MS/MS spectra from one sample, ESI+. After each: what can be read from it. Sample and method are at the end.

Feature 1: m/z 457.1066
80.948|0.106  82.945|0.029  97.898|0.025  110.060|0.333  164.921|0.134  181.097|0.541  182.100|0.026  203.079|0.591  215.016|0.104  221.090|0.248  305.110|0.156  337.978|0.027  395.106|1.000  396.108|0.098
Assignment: Ranked ion formulas (unconfirmed): C22H21N2O7S+ (score 0.54, explains 78%). Top candidate: [M+H]+ of C22H20N2O7S. If C22H21N2O7S+: assigned ions: 395.106 C21H19N2O4S+, 305.110 C19H17N2S+, 215.016 C12H7O2S+, 181.097 C9H13N2O2+, 110.060 C6H8NO+. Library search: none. Elutes at 0.7 min.

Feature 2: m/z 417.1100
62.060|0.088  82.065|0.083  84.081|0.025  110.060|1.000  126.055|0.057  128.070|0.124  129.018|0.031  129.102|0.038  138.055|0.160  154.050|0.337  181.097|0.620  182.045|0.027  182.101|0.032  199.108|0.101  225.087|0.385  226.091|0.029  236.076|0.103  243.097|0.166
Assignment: Low-mass fragments fit 154.050 C7H8NO3+, 138.055 C7H8NO2+, 128.070 C6H10NO2+, 126.055 C6H8NO2+, 110.060 C6H8NO+, 82.065 C5H8N+, 62.060 C2H8NO+. No formula scored well. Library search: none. Elutes at 0.7 min.

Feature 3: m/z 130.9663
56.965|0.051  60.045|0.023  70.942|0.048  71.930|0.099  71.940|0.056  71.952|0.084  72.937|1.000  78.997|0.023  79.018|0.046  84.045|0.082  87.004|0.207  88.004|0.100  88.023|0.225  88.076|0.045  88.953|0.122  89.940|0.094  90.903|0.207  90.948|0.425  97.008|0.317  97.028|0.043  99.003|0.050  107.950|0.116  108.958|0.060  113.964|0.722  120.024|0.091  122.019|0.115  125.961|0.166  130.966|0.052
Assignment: Reads as iron adduct ion (FeC2H5NO2+). Elutes at 0.8 min.

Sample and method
Source given for the study: food fermentation metagenome
Instrument: Q Exactive
Preparation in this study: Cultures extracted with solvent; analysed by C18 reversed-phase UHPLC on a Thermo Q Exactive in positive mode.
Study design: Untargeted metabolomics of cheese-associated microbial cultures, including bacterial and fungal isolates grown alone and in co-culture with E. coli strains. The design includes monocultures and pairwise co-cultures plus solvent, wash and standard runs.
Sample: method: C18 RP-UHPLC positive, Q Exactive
Study: cheese cultures - Jan 2018
Tags: cheese, bacteria, fungi, untargeted
